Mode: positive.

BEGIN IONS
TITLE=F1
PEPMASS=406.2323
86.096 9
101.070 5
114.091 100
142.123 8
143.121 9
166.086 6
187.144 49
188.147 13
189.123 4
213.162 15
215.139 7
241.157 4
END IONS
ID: Fragments with one fitting formula: 142.123 C8H16NO+, 86.096 C5H12N+. Elutes at 220 s.

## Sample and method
Source given for the study: food metagenome
Instrument: maXis
Preparation in this study: Ethanol extraction of food and beverage samples; C18 reversed-phase UHPLC; Bruker maXis Impact Q-TOF; positive polarity LC-MS/MS with ramped collision energies.
Run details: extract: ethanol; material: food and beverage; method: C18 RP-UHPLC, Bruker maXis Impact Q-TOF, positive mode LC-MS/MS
Study: Global Foodomics dataset 3500
Keywords: food
